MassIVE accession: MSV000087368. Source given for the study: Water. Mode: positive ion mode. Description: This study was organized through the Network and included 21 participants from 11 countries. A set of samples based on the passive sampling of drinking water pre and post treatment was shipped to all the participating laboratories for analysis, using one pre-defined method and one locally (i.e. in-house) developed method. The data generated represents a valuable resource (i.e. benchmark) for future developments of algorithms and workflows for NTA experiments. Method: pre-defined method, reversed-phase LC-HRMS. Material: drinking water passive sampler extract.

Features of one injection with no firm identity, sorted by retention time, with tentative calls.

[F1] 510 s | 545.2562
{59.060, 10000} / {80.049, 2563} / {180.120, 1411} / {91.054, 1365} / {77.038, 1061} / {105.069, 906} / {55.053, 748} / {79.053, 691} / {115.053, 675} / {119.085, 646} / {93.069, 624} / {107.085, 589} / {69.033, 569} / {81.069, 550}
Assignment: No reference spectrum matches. No confident formula. Fragments with one fitting formula: 91.054 C7H7+, 80.049 C5H6N+.

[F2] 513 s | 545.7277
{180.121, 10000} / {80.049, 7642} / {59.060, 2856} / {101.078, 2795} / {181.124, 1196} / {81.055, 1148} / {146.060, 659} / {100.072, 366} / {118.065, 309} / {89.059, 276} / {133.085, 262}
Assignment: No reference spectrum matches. No confident formula. Fragments with one fitting formula: 146.060 C9H8NO+, 80.049 C5H6N+.

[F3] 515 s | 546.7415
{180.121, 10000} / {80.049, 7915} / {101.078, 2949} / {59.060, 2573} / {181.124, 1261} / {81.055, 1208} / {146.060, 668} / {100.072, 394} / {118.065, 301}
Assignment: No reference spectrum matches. No confident formula. Fragments with one fitting formula: 146.060 C9H8NO+, 80.049 C5H6N+.

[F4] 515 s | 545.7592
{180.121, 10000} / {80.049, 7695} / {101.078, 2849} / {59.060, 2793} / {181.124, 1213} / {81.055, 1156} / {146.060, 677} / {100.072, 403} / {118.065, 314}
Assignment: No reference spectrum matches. No confident formula. Fragments with one fitting formula: 146.060 C9H8NO+, 80.049 C5H6N+.

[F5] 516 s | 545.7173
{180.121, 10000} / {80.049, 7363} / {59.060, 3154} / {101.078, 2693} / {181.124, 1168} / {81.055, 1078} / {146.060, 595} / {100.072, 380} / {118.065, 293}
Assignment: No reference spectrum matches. No confident formula. Fragments with one fitting formula: 146.060 C9H8NO+, 80.049 C5H6N+.

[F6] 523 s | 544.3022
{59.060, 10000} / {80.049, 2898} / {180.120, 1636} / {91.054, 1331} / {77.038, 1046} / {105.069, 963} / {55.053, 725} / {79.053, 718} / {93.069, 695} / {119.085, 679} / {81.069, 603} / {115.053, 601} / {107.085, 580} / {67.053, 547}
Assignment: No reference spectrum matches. No confident formula. Fragments with one fitting formula: 107.085 C8H11+, 91.054 C7H7+, 80.049 C5H6N+.

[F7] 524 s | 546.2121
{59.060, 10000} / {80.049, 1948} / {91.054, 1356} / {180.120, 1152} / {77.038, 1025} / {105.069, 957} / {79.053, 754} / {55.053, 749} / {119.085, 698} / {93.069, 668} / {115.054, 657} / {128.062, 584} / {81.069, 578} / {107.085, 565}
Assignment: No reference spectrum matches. No confident formula. Fragments with one fitting formula: 91.054 C7H7+, 80.049 C5H6N+.

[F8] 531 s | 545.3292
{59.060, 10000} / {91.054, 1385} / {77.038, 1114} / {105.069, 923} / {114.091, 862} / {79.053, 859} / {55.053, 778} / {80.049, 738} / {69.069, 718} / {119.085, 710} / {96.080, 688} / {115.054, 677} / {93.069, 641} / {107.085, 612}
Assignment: Tentative composition C26H50NaO10+. This spectrum alone may not be enough to confirm it. Some main peaks are unassigned, so the spectrum may be mixed.

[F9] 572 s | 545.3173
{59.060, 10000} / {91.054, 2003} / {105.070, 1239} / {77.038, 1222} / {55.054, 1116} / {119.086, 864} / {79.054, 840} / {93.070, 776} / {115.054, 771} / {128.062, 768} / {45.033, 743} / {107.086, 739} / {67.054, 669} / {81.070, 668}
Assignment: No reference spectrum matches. Formula candidates: C25H45N4O9+, score 0.16. Fragments with one fitting formula: 119.086 C9H11+, 115.054 C9H7+, 107.086 C8H11+, 105.070 C8H9+, 93.070 C7H9+, 91.054 C7H7+, 81.070 C6H9+, 79.054 C6H7+, 77.038 C6H5+, 67.054 C5H7+, 59.060 C2H7N2+, 55.054 C4H7+. Often a marker: 91.054 (benzyl or tropylium); isomers are possible.

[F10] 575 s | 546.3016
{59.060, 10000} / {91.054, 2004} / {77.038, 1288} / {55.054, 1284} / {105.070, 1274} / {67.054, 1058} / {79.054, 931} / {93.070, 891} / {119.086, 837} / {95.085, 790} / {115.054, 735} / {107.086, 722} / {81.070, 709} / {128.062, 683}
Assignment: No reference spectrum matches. Formula candidates: C25H44N3O10+, score 0.21. Fragments with one fitting formula: 119.086 C9H11+, 115.054 C9H7+, 107.086 C8H11+, 105.070 C8H9+, 95.085 C7H11+, 93.070 C7H9+, 91.054 C7H7+, 81.070 C6H9+, 79.054 C6H7+, 77.038 C6H5+, 67.054 C5H7+, 59.060 C2H7N2+, 55.054 C4H7+. Often a marker: 91.054 (benzyl or tropylium); isomers are possible.

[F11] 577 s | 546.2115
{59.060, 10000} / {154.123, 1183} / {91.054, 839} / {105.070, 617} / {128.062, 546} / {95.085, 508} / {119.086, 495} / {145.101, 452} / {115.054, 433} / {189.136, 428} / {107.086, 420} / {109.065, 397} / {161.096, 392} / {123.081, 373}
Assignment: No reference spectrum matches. No confident formula. Fragments with one fitting formula: 154.123 C9H16NO+, 105.070 C8H9+, 95.085 C7H11+, 91.054 C7H7+, 59.060 C2H7N2+.

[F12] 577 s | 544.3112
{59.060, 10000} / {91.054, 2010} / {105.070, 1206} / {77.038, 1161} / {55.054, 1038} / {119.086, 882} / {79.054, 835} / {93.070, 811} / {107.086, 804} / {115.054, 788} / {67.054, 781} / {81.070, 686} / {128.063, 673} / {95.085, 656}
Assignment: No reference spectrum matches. No confident formula. Fragments with one fitting formula: 119.086 C9H11+, 115.054 C9H7+, 107.086 C8H11+, 105.070 C8H9+, 95.085 C7H11+, 93.070 C7H9+, 91.054 C7H7+, 81.070 C6H9+, 79.054 C6H7+, 77.038 C6H5+, 67.054 C5H7+, 59.060 C2H7N2+, 55.054 C4H7+. Often a marker: 91.054 (benzyl or tropylium); isomers are possible.

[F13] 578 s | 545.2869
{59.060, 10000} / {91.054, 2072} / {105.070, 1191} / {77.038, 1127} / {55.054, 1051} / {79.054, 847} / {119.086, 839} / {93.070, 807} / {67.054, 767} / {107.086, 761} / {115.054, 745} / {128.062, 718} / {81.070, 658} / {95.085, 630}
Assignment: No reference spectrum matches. Formula candidates: C30H37N6O4+, score 0.11. Fragments with one fitting formula: 119.086 C9H11+, 115.054 C9H7+, 107.086 C8H11+, 105.070 C8H9+, 95.085 C7H11+, 93.070 C7H9+, 91.054 C7H7+, 81.070 C6H9+, 79.054 C6H7+, 77.038 C6H5+, 67.054 C5H7+, 59.060 C2H7N2+, 55.054 C4H7+. Often a marker: 91.054 (benzyl or tropylium); isomers are possible.

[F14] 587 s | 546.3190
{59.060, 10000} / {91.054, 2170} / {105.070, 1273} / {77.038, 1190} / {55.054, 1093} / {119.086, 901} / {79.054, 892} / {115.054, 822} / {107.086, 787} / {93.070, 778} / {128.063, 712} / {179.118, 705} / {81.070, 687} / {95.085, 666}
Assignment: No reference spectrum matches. No confident formula. Fragments with one fitting formula: 119.086 C9H11+, 115.054 C9H7+, 107.086 C8H11+, 105.070 C8H9+, 95.085 C7H11+, 93.070 C7H9+, 91.054 C7H7+, 81.070 C6H9+, 79.054 C6H7+, 77.038 C6H5+, 59.060 C2H7N2+, 55.054 C4H7+. Often a marker: 91.054 (benzyl or tropylium); isomers are possible.

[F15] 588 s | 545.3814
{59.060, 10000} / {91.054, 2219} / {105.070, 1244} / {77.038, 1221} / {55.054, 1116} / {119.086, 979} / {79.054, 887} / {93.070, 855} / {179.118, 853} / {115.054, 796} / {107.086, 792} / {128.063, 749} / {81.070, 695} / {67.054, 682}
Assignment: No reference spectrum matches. No confident formula. Fragments with one fitting formula: 119.086 C9H11+, 115.054 C9H7+, 107.086 C8H11+, 105.070 C8H9+, 93.070 C7H9+, 91.054 C7H7+, 81.070 C6H9+, 79.054 C6H7+, 77.038 C6H5+, 67.054 C5H7+, 59.060 C2H7N2+, 55.054 C4H7+. Often a marker: 91.054 (benzyl or tropylium); isomers are possible.

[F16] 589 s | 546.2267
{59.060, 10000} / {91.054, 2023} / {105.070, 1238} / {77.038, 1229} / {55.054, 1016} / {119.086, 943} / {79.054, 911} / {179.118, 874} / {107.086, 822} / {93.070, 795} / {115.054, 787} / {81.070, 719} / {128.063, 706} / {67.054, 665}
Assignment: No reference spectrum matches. Formula candidates: C27H36N3O7S+, score 0.18. Fragments with one fitting formula: 119.086 C9H11+, 115.054 C9H7+, 107.086 C8H11+, 105.070 C8H9+, 93.070 C7H9+, 91.054 C7H7+, 81.070 C6H9+, 79.054 C6H7+, 77.038 C6H5+, 67.054 C5H7+, 59.060 C2H7N2+, 55.054 C4H7+. Often a marker: 91.054 (benzyl or tropylium); isomers are possible.

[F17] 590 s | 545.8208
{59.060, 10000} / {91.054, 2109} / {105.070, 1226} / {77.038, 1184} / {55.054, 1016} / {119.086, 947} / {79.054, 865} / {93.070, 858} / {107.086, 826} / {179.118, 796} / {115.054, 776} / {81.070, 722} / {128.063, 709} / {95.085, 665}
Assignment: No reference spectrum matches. No confident formula. Fragments with one fitting formula: 119.086 C9H11+, 115.054 C9H7+, 107.086 C8H11+, 105.070 C8H9+, 95.085 C7H11+, 93.070 C7H9+, 91.054 C7H7+, 81.070 C6H9+, 79.054 C6H7+, 77.038 C6H5+, 59.060 C2H7N2+, 55.054 C4H7+. Often a marker: 91.054 (benzyl or tropylium); isomers are possible.

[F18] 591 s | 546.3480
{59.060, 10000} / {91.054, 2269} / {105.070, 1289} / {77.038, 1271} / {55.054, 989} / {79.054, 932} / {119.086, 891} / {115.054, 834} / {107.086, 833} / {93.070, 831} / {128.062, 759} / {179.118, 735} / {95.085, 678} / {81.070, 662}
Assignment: Tentative composition C24H52NO12+. This spectrum alone may not be enough to confirm it. Some main peaks are unassigned, so the spectrum may be mixed.

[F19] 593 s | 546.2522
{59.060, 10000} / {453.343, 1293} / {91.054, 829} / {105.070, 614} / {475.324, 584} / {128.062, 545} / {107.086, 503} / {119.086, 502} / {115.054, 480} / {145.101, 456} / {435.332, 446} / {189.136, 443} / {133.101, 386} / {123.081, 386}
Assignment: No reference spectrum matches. No confident formula. Fragments with one fitting formula: 119.086 C9H11+, 107.086 C8H11+, 105.070 C8H9+, 91.054 C7H7+, 59.060 C2H7N2+.

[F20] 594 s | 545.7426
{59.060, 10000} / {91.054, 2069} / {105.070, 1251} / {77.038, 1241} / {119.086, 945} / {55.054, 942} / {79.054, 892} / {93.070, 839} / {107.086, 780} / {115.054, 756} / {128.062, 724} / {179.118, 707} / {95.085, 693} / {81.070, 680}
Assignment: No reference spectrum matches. No confident formula. Fragments with one fitting formula: 119.086 C9H11+, 115.054 C9H7+, 107.086 C8H11+, 105.070 C8H9+, 95.085 C7H11+, 93.070 C7H9+, 91.054 C7H7+, 81.070 C6H9+, 79.054 C6H7+, 77.038 C6H5+, 59.060 C2H7N2+, 55.054 C4H7+. Often a marker: 91.054 (benzyl or tropylium); isomers are possible.

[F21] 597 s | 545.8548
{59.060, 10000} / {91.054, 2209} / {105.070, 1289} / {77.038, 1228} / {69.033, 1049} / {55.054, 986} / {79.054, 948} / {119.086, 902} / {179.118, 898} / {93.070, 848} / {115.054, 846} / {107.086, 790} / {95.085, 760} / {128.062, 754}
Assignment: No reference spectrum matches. No confident formula. Fragments with one fitting formula: 119.086 C9H11+, 115.054 C9H7+, 107.086 C8H11+, 105.070 C8H9+, 95.085 C7H11+, 93.070 C7H9+, 91.054 C7H7+, 79.054 C6H7+, 77.038 C6H5+, 69.033 C4H5O+, 59.060 C2H7N2+, 55.054 C4H7+. Often a marker: 91.054 (benzyl or tropylium); isomers are possible.

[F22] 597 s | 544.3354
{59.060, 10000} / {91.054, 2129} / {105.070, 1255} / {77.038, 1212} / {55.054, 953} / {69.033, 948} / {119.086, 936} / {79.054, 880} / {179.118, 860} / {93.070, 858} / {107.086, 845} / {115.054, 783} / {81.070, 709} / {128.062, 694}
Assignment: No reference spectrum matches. No confident formula. Fragments with one fitting formula: 119.086 C9H11+, 115.054 C9H7+, 107.086 C8H11+, 105.070 C8H9+, 93.070 C7H9+, 91.054 C7H7+, 81.070 C6H9+, 79.054 C6H7+, 77.038 C6H5+, 69.033 C4H5O+, 59.060 C2H7N2+, 55.054 C4H7+. Often a marker: 91.054 (benzyl or tropylium); isomers are possible.

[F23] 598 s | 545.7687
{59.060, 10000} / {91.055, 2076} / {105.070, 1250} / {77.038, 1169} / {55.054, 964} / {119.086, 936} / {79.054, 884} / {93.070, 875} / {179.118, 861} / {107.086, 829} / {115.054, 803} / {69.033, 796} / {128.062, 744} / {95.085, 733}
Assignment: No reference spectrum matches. No confident formula. Fragments with one fitting formula: 119.086 C9H11+, 115.054 C9H7+, 107.086 C8H11+, 105.070 C8H9+, 95.085 C7H11+, 93.070 C7H9+, 91.055 C7H7+, 79.054 C6H7+, 77.038 C6H5+, 69.033 C4H5O+, 59.060 C2H7N2+, 55.054 C4H7+. Often a marker: 91.055 (benzyl or tropylium); isomers are possible.

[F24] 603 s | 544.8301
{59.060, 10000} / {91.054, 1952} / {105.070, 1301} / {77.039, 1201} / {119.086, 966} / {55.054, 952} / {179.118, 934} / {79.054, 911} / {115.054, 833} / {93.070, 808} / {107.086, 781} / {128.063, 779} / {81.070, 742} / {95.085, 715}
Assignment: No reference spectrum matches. No confident formula. Fragments with one fitting formula: 119.086 C9H11+, 115.054 C9H7+, 107.086 C8H11+, 105.070 C8H9+, 95.085 C7H11+, 93.070 C7H9+, 91.054 C7H7+, 81.070 C6H9+, 79.054 C6H7+, 77.039 C6H5+, 59.060 C2H7N2+, 55.054 C4H7+. Often a marker: 91.054 (benzyl or tropylium); isomers are possible.

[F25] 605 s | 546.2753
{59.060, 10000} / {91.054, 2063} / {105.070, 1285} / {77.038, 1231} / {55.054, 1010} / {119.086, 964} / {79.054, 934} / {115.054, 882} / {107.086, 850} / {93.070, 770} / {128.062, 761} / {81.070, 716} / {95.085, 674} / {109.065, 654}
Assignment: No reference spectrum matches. No confident formula. Fragments with one fitting formula: 119.086 C9H11+, 115.054 C9H7+, 109.065 C7H9O+, 107.086 C8H11+, 105.070 C8H9+, 95.085 C7H11+, 93.070 C7H9+, 91.054 C7H7+, 81.070 C6H9+, 79.054 C6H7+, 77.038 C6H5+, 59.060 C2H7N2+, 55.054 C4H7+. Often a marker: 91.054 (benzyl or tropylium); isomers are possible.

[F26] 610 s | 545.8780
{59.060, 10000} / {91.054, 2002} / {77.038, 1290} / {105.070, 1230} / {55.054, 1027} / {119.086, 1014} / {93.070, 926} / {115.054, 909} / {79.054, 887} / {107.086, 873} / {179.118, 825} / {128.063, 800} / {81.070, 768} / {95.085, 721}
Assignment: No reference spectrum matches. No confident formula. Fragments with one fitting formula: 119.086 C9H11+, 115.054 C9H7+, 107.086 C8H11+, 105.070 C8H9+, 95.085 C7H11+, 93.070 C7H9+, 91.054 C7H7+, 81.070 C6H9+, 79.054 C6H7+, 77.038 C6H5+, 59.060 C2H7N2+, 55.054 C4H7+. Often a marker: 91.054 (benzyl or tropylium); isomers are possible.

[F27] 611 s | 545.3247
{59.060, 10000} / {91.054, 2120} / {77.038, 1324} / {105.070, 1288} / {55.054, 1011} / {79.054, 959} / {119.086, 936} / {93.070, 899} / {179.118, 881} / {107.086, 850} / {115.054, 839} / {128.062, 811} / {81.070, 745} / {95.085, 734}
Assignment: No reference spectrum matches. Formula candidates: C27H49N2O7S+, score 0.69. Top candidate: [M+NH4]+ of C27H45NO7S. If C27H49N2O7S+: assigned ions: 179.118 C10H15N2O+, 119.086 C9H11+, 115.054 C9H7+, 107.086 C8H11+, 105.070 C8H9+, 95.085 C7H11+, 93.070 C7H9+, 91.054 C7H7+, 81.070 C6H9+, 79.054 C6H7+, 77.038 C6H5+, 59.060 C2H7N2+, 55.054 C4H7+.

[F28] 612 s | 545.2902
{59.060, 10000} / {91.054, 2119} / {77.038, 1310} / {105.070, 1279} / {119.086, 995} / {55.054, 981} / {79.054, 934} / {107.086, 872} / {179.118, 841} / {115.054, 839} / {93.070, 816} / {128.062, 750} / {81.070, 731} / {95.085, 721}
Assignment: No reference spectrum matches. Formula candidates: C35H37N4O2+, score 0.13. Fragments with one fitting formula: 119.086 C9H11+, 115.054 C9H7+, 107.086 C8H11+, 105.070 C8H9+, 95.085 C7H11+, 93.070 C7H9+, 91.054 C7H7+, 81.070 C6H9+, 79.054 C6H7+, 77.038 C6H5+, 59.060 C2H7N2+, 55.054 C4H7+. Often a marker: 91.054 (benzyl or tropylium); isomers are possible.

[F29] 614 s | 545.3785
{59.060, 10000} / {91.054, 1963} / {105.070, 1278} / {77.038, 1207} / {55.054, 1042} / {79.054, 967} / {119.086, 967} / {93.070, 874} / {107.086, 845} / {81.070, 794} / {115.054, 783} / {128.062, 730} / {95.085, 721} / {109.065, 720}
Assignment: Tentative composition C28H53N2O8+. This spectrum alone may not be enough to confirm it.
Assigned peaks: m/z 55.054 C4H7+; m/z 59.060 C2H7N2+; m/z 77.038 C6H5+; m/z 79.054 C6H7+; m/z 81.070 C6H9+; m/z 91.054 C7H7+; m/z 93.070 C7H9+; m/z 95.085 C7H11+; m/z 105.070 C8H9+; m/z 107.086 C8H11+; m/z 109.065 C7H9O+; m/z 115.054 C9H7+; m/z 119.086 C9H11+
